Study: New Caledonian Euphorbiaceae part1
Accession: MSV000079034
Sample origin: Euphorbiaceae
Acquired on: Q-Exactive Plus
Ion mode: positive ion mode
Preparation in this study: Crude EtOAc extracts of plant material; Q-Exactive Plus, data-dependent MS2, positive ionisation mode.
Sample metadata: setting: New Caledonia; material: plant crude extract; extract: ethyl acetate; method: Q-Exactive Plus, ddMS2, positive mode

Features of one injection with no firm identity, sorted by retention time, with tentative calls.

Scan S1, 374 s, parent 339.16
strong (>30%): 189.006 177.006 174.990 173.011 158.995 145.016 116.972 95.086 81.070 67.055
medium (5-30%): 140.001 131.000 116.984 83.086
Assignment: Fragments with one fitting formula: 95.086 C7H11+, 81.070 C6H9+, 67.055 C5H7+.

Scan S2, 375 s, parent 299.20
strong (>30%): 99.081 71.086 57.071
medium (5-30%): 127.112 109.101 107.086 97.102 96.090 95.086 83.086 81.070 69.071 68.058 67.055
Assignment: Fragments with one fitting formula: 99.081 C6H11O+, 71.086 C5H11+, 57.071 C4H9+.

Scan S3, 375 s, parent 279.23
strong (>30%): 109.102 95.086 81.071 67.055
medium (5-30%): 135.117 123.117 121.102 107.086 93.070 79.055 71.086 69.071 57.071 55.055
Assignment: Fragments with one fitting formula: 71.086 C5H11+, 69.071 C5H9+, 67.055 C5H7+.

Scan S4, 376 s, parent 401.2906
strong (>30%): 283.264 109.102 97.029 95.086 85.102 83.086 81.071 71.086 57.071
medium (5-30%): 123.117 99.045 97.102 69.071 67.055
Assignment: Fragments with one fitting formula: 97.029 C5H5O2+, 95.086 C7H11+, 71.086 C5H11+.

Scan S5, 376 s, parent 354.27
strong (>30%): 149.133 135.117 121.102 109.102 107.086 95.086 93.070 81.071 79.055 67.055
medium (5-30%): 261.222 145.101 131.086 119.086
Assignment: Fragments with one fitting formula: 95.086 C7H11+, 81.071 C6H9+, 67.055 C5H7+.

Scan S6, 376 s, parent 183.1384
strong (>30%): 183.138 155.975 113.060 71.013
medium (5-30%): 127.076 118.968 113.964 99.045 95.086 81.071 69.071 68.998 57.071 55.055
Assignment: Fragments with one fitting formula: 113.060 C6H9O2+, 71.013 C3H3O2+, 57.071 C4H9+.

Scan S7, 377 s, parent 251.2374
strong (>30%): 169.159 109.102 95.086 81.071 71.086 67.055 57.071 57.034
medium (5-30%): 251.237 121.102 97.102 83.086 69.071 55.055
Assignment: Fragments with one fitting formula: 169.159 C11H21O+, 95.086 C7H11+, 81.071 C6H9+.

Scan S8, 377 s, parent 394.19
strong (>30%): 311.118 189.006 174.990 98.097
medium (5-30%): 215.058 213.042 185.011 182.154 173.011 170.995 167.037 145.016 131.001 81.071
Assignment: Likely metal adduct ion.

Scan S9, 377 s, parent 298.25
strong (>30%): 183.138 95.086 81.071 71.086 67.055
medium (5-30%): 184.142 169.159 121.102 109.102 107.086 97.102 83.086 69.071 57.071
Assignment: Fragments with one fitting formula: 95.086 C7H11+, 81.071 C6H9+, 71.086 C5H11+.

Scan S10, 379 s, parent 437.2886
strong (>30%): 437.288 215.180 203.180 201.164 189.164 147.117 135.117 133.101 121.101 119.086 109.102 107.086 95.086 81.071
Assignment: Fragments with one fitting formula: 109.102 C8H13+, 95.086 C7H11+, 81.071 C6H9+.

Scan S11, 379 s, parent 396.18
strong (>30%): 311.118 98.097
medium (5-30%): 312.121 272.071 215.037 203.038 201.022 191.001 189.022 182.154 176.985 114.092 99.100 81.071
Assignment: Fragments with one fitting formula: 114.092 C6H12NO+, 98.097 C6H12N+, 81.071 C6H9+.

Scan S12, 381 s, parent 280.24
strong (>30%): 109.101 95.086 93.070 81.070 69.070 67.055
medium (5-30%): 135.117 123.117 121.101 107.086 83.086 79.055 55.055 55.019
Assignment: Fragments with one fitting formula: 95.086 C7H11+, 81.070 C6H9+, 67.055 C5H7+.

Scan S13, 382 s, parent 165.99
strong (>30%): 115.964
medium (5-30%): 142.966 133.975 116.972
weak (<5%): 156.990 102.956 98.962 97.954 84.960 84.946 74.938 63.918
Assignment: Likely inorganic or metal-containing ion.

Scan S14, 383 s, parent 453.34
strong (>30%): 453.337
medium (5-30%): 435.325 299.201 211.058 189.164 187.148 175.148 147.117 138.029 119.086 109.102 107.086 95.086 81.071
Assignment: Fragments with one fitting formula: 119.086 C9H11+, 95.086 C7H11+, 81.071 C6H9+.

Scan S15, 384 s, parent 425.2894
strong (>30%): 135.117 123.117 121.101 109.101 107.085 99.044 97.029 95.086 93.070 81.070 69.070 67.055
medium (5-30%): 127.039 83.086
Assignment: Fragments with one fitting formula: 97.029 C5H5O2+, 95.086 C7H11+, 81.070 C6H9+.

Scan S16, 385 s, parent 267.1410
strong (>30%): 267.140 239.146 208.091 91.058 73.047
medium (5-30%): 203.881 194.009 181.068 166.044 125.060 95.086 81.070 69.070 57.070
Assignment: Fragments with one fitting formula: 81.070 C6H9+, 69.070 C5H9+, 57.070 C4H9+.

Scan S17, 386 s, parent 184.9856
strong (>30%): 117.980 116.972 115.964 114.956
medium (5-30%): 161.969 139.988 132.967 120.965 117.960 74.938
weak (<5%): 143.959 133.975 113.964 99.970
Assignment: Likely inorganic or metal-containing ion.

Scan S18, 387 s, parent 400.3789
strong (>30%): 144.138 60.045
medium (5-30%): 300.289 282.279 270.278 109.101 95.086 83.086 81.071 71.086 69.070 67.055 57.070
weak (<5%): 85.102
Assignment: Fragments with one fitting formula: 144.138 C8H18NO+, 95.086 C7H11+, 60.045 C2H6NO+.

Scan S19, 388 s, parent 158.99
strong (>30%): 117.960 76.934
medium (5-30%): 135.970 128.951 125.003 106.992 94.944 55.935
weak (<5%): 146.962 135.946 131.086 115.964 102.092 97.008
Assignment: Likely inorganic or metal-containing ion.

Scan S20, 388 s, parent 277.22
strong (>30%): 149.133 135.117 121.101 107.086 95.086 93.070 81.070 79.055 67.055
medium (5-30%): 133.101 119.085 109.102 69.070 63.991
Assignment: Fragments with one fitting formula: 69.070 C5H9+, 67.055 C5H7+.

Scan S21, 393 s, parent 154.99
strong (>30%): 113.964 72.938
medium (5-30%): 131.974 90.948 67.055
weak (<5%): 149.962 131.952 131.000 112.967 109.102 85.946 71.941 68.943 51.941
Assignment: Likely inorganic or metal-containing ion.

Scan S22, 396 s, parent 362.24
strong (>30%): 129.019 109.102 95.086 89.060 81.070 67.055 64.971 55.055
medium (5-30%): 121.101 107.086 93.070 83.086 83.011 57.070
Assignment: Fragments with one fitting formula: 95.086 C7H11+, 81.070 C6H9+, 67.055 C5H7+.

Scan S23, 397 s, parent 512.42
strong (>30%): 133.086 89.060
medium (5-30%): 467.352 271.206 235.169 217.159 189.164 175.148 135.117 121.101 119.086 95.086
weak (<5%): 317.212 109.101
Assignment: Fragments with one fitting formula: 135.117 C10H15+, 133.086 C6H13O3+, 89.060 C4H9O2+.

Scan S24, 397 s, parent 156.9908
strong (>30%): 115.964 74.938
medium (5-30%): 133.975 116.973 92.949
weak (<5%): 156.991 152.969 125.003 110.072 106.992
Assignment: Likely inorganic or metal-containing ion.

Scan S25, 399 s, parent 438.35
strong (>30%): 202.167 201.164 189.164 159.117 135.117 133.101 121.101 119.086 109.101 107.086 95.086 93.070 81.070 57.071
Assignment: Fragments with one fitting formula: 119.086 C9H11+, 109.101 C8H13+, 95.086 C7H11+.

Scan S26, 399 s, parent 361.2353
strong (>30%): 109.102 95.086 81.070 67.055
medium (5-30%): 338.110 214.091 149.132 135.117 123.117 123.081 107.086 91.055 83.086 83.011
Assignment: Fragments with one fitting formula: 95.086 C7H11+, 81.070 C6H9+, 67.055 C5H7+.

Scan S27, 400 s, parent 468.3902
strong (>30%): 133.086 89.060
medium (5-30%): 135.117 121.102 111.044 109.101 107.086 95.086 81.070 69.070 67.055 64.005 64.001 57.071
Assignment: Fragments with one fitting formula: 133.086 C6H13O3+, 89.060 C4H9O2+, 81.070 C6H9+.

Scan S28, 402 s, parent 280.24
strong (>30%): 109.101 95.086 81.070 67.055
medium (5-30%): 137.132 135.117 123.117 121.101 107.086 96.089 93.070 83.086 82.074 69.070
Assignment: Fragments with one fitting formula: 95.086 C7H11+, 81.070 C6H9+, 67.055 C5H7+.

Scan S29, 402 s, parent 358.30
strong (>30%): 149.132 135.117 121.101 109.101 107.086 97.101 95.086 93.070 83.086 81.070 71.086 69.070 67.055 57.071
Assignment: Fragments with one fitting formula: 135.117 C10H15+, 95.086 C7H11+, 81.070 C6H9+.
